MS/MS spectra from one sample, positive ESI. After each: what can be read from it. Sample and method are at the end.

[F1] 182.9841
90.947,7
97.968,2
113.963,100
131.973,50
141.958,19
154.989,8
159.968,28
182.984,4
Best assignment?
Reads as inorganic or metal-containing ion. Elutes at 289 s.

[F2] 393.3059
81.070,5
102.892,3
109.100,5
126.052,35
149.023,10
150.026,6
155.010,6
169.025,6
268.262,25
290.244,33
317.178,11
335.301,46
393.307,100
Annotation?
[M+Na]+ of C21H42N2O3; probably Myristamidopropyl betaine, CCCCCCCCCCCCCC(=O)NCCC[N+](C)(C)CC(=O)[O-] or a near isomer. Elutes at 297 s.
Structure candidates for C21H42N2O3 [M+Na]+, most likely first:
- 72% Myristamidopropyl betaine, CCCCCCCCCCCCCC(=O)NCCC[N+](C)(C)CC(=O)[O-]
- 28% none of these
Peak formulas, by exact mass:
- 81.070 C6H9+
- 109.100 C8H13+
- 126.052 C4H9NNaO2+
- 268.262 C17H34NO+
- 290.244 C17H33NNaO+
- 335.301 C19H40N2NaO+
- 393.307 C21H42N2NaO3+ precursor

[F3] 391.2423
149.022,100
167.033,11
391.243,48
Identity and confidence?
Tentative composition C21H36NaO5+. Elutes at 299 s.
Structure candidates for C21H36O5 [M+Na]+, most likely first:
- 13% CCCCCCCc1ccc(OCCOCCOCCOCCO)cc1 (in silico)
- 87% none of these
Peak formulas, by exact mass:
- 149.022 C8H5O3+
- 167.033 C8H7O4+
- 391.243 C21H36NaO5+ precursor

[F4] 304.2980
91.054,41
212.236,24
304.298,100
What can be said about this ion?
Benzododecinium, CCCCCCCCCCCC[N+](C)(C)Cc1ccccc1 or a close isomer (C21H38N, [M]+). Class: Benzene and substituted derivatives. Elutes at 300 s.
Structure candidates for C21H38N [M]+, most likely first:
- 97% Benzododecinium, CCCCCCCCCCCC[N+](C)(C)Cc1ccccc1
- 3% none of these
Peak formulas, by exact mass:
- 91.054 C7H7+
- 212.236 C14H30N+
- 304.298 C21H38N+ precursor

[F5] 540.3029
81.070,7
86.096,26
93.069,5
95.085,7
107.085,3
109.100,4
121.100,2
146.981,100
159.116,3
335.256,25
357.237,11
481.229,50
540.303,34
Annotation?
Tentatively the lipid LPC 18:3 (C26H48NO7P, [M+Na]+). Elutes at 300 s.
Peak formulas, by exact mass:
- 81.070 C6H9+
- 86.096 C5H12N+
- 93.069 C7H9+
- 95.085 C7H11+
- 146.981 C2H5NaO4P+
- 335.256 C21H35O3+
- 481.229 C23H39NaO7P+
- 540.303 C26H48NNaO7P+ precursor

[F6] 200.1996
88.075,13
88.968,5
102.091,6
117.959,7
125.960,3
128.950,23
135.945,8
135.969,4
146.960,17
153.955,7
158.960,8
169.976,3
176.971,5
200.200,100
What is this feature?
Ion C12H26NO+, likely [M+H]+ of C12H25NO; structure open. Elutes at 302 s.

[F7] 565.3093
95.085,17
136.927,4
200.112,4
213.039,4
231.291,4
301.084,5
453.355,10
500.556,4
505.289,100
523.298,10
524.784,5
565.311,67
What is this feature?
Tentative composition C32H46NaO7+. Elutes at 305 s.
Peak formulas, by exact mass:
- 95.085 C7H11+
- 301.084 C20H13O3+
- 505.289 C30H42NaO5+
- 523.298 C30H44NaO6+
- 565.311 C32H46NaO7+ precursor

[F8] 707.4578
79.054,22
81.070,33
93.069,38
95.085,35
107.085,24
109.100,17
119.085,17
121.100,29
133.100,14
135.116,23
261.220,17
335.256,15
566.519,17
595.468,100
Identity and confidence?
Tentative composition C38H69NaO8P+. Class: Glycerophospholipids. Another ion of the same compound would help confirm this. Elutes at 307 s.
Peak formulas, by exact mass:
- 79.054 C6H7+
- 81.070 C6H9+
- 93.069 C7H9+
- 95.085 C7H11+
- 107.085 C8H11+
- 109.100 C8H13+
- 119.085 C9H11+
- 121.100 C9H13+
- 133.100 C10H13+
- 135.116 C10H15+
- 261.220 C18H29O+
- 335.256 C21H35O3+

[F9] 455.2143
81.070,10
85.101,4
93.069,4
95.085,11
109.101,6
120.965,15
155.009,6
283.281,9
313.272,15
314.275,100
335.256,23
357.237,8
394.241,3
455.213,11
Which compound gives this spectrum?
Composition C21H37NaO7P+; not identified further. Another ion of the same compound would help confirm this. Much of the strong signal is not assigned to this ion. Elutes at 310 s.

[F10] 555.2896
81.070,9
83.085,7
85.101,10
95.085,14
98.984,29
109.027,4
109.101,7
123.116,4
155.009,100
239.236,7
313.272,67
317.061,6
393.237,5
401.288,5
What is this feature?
Likely the lipid LPI 16:0 (C25H49O12P, [M+H-H2O]+). Elutes at 310 s.
Peak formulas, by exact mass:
- 81.070 C6H9+
- 83.085 C6H11+
- 85.101 C6H13+
- 95.085 C7H11+
- 98.984 H4O4P+
- 109.027 C6H5O2+
- 109.101 C8H13+
- 155.009 C3H8O5P+
- 239.236 C16H31O+
- 313.272 C19H37O3+
- 317.061 C9H18O10P+
- 393.237 C19H38O6P+
- 401.288 C22H41O6+

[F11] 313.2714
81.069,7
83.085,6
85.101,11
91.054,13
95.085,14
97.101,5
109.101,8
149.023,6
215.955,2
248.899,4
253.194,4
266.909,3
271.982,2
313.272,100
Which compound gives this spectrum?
Likely the lipid MG 16:0 (C19H38O4, [M+H-H2O]+). Elutes at 312 s.
Peak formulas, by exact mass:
- 81.069 C6H9+
- 83.085 C6H11+
- 85.101 C6H13+
- 91.054 C7H7+
- 95.085 C7H11+
- 97.101 C7H13+
- 109.101 C8H13+
- 313.272 C19H37O3+ precursor

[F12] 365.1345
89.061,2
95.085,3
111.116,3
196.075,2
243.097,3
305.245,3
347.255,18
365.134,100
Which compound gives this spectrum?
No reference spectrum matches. No confident formula. Small ions: 111.116 C8H15+, 95.085 C7H11+. Elutes at 312 s.

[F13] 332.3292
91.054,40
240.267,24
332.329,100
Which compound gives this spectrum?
Benzyl-dimethyl-tetradecylammonium, CCCCCCCCCCCCCC[N+](C)(C)Cc1ccccc1 or a close isomer (C23H42N, [M]+). Class: Benzene and substituted derivatives. Elutes at 313 s.
Structure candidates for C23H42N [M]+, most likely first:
- 97% Benzyl-dimethyl-tetradecylammonium, CCCCCCCCCCCCCC[N+](C)(C)Cc1ccccc1
- 3% none of these
Peak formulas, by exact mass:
- 91.054 C7H7+
- 240.267 C16H34N+
- 332.329 C23H42N+ precursor

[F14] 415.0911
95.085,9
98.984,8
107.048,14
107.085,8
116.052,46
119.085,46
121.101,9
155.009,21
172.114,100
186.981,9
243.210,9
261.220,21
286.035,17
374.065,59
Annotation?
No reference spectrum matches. Tentative formulas, best first: C18H20N2NaO6S+ (87% of fragment height). Small ions: 121.101 C9H13+, 119.085 C9H11+, 107.085 C8H11+, 107.048 C7H7O+, 95.085 C7H11+. Elutes at 318 s.

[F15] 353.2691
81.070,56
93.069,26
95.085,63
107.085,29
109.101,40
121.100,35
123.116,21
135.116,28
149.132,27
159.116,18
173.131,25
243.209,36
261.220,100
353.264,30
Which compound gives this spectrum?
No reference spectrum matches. No confident formula. Small ions: 149.132 C11H17+, 135.116 C10H15+, 123.116 C9H15+, 121.100 C9H13+, 109.101 C8H13+, 107.085 C8H11+, 95.085 C7H11+, 93.069 C7H9+, 81.070 C6H9+. Elutes at 319 s.

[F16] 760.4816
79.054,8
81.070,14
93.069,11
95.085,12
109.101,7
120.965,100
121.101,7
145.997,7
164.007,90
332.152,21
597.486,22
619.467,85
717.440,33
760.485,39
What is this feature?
Tentative composition C41H72NNaO8P+. Class: Glycerophospholipids. Elutes at 321 s.
Peak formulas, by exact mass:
- 79.054 C6H7+
- 81.070 C6H9+
- 93.069 C7H9+
- 95.085 C7H11+
- 109.101 C8H13+
- 121.101 C9H13+
- 145.997 C2H6NNaO3P+
- 164.007 C2H8NNaO4P+
- 717.440 C39H67NaO8P+
- 760.485 C41H72NNaO8P+ precursor

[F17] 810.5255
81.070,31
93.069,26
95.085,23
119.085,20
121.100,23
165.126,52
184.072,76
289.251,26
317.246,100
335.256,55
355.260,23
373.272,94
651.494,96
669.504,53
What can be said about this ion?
Tentative composition C44H77NO10P+. A better scan would help confirm this. Elutes at 322 s.
Peak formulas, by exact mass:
- 81.070 C6H9+
- 93.069 C7H9+
- 95.085 C7H11+
- 119.085 C9H11+
- 121.100 C9H13+
- 165.126 C11H17O+
- 184.072 C5H15NO4P+
- 289.251 C20H33O+
- 317.246 C21H33O2+
- 335.256 C21H35O3+
- 373.272 C24H37O3+
- 669.504 C42H69O6+

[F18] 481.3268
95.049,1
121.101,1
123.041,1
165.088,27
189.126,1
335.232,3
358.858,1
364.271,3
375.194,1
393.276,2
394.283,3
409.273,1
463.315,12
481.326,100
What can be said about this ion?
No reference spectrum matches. Tentative formulas, best first: C29H46NaO4+ (80% of fragment height). Losses from the precursor: H2O to 463.315. Small ions: 95.049 C6H7O+. Elutes at 323 s.

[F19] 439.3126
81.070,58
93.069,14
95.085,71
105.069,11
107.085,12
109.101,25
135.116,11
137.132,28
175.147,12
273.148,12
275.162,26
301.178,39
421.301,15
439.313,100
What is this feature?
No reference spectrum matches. Tentative formulas, best first: C24H43N2O5+ (75% of fragment height). Small ions: 137.132 C10H17+, 135.116 C10H15+, 109.101 C8H13+, 107.085 C8H11+, 105.069 C8H9+, 95.085 C7H11+, 93.069 C7H9+, 81.070 C6H9+. Elutes at 325 s.

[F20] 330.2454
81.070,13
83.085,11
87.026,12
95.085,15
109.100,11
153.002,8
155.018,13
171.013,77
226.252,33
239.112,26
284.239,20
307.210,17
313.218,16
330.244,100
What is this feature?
Tentative composition C18H36NO2S+. A better scan would help confirm this. Elutes at 325 s.

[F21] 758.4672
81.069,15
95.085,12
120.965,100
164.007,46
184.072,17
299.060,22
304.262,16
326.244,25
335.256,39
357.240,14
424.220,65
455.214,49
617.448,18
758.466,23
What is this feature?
Tentative composition C41H70NNaO8P+. Class: Glycerophospholipids. Elutes at 328 s.
Peak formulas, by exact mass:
- 81.069 C6H9+
- 95.085 C7H11+
- 164.007 C2H8NNaO4P+
- 304.262 C20H34NO+
- 335.256 C21H35O3+
- 357.240 C23H33O3+
- 424.220 C20H36NNaO5P+
- 455.214 C21H37NaO7P+
- 758.466 C41H70NNaO8P+ precursor

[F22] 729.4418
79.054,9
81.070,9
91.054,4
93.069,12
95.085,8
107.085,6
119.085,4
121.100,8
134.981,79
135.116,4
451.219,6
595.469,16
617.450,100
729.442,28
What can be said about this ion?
Tentative composition C40H67NaO8P+. Class: Glycerophospholipids. A better scan would help confirm this. Elutes at 328 s.
Peak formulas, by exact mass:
- 79.054 C6H7+
- 81.070 C6H9+
- 93.069 C7H9+
- 95.085 C7H11+
- 107.085 C8H11+
- 121.100 C9H13+
- 134.981 CH5NaO4P+
- 135.116 C10H15+
- 451.219 C22H37NaO6P+
- 595.469 C39H63O4+
- 729.442 C40H67NaO8P+ precursor

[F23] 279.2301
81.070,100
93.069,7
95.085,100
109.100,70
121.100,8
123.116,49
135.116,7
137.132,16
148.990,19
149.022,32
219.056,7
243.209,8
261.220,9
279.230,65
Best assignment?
Likely the lipid FA 18:3 (C18H30O2, [M+H]+). Elutes at 329 s.
Peak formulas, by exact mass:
- 81.070 C6H9+
- 93.069 C7H9+
- 95.085 C7H11+
- 109.100 C8H13+
- 121.100 C9H13+
- 123.116 C9H15+
- 135.116 C10H15+
- 137.132 C10H17+
- 243.209 C18H27+
- 261.220 C18H29O+
- 279.230 C18H31O2+ precursor

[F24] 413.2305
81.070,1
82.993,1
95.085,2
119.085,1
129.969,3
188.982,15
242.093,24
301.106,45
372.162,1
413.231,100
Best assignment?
Ion C20H38NaO5S+, likely [M+Na]+ of C20H38O5S; structure open. Elutes at 330 s.
Structure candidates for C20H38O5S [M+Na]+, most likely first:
- 11% CCCCC(CC)COC(=O)CS(=O)CC(=O)OCC(CC)CCCC (in silico)
- 89% none of these
Peak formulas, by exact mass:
- 188.982 C4H6NaO5S+
- 301.106 C12H22NaO5S+
- 413.231 C20H38NaO5S+ precursor

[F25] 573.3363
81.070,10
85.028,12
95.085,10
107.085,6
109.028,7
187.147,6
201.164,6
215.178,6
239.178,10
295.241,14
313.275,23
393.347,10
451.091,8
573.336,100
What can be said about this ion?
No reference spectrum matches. No confident formula. Small ions: 107.085 C8H11+, 95.085 C7H11+, 85.028 C4H5O2+, 81.070 C6H9+. Elutes at 331 s.

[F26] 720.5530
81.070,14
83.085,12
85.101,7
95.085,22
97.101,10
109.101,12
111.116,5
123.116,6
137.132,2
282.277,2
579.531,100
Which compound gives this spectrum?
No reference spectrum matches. Tentative formulas, best first: C46H74NO5+ (82% of fragment height). Small ions: 123.116 C9H15+, 109.101 C8H13+, 97.101 C7H13+, 95.085 C7H11+, 85.101 C6H13+, 83.085 C6H11+, 81.070 C6H9+. Elutes at 332 s.

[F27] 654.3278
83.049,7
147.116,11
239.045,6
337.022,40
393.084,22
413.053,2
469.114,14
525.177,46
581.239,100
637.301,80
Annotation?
[M+NH4]+ of C33H50O8P2; best candidate, uncertain: CC(C)(C)c1ccc(OP2(=O)OCC3(CO2)COP(=O)(Oc2ccc(C(C)(C)C)cc2C(C)(C)C)OC3)c(C(C)(C)C)c1. Class: Organic phosphoric acids and derivatives. Elutes at 332 s.
Structure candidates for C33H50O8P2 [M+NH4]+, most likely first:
- 66% CC(C)(C)c1ccc(OP2(=O)OCC3(CO2)COP(=O)(Oc2ccc(C(C)(C)C)cc2C(C)(C)C)OC3)c(C(C)(C)C)c1
- 34% none of these
Peak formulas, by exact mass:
- 83.049 C5H7O+
- 147.116 C11H15+
- 239.045 C11H12O4P+
- 337.022 C11H15O8P2+
- 393.084 C15H23O8P2+
- 469.114 C21H27O8P2+
- 525.177 C25H35O8P2+
- 581.239 C29H43O8P2+
- 637.301 C33H51O8P2+

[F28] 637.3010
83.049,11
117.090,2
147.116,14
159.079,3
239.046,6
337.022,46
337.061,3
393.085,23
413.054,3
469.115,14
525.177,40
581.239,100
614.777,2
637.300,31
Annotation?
[M+H]+ of C33H50O8P2; best candidate, uncertain: CC(C)(C)c1ccc(OP2(=O)OCC3(CO2)COP(=O)(Oc2ccc(C(C)(C)C)cc2C(C)(C)C)OC3)c(C(C)(C)C)c1. Class: Organic phosphoric acids and derivatives. Elutes at 333 s.
Structure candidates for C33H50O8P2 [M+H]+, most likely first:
- 65% CC(C)(C)c1ccc(OP2(=O)OCC3(CO2)COP(=O)(Oc2ccc(C(C)(C)C)cc2C(C)(C)C)OC3)c(C(C)(C)C)c1
- 35% none of these
Peak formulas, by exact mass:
- 83.049 C5H7O+
- 147.116 C11H15+
- 239.046 C11H12O4P+
- 337.022 C11H15O8P2+
- 393.085 C15H23O8P2+
- 469.115 C21H27O8P2+
- 525.177 C25H35O8P2+
- 581.239 C29H43O8P2+
- 637.300 C33H51O8P2+ precursor

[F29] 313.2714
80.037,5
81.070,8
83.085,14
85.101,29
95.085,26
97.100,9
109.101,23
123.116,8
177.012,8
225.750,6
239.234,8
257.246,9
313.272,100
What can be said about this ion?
Likely the lipid MG 16:0 (C19H38O4, [M+H-H2O]+). Elutes at 336 s.
Peak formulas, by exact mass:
- 81.070 C6H9+
- 83.085 C6H11+
- 85.101 C6H13+
- 95.085 C7H11+
- 97.100 C7H13+
- 109.101 C8H13+
- 123.116 C9H15+
- 257.246 C16H33O2+
- 313.272 C19H37O3+ precursor

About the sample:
Sample origin: Cucumis melo
Acquired on: Q Exactive
Sample: material: seed radicle; treatment: TasA
Title: Bacterized roots 3 (missing samples)
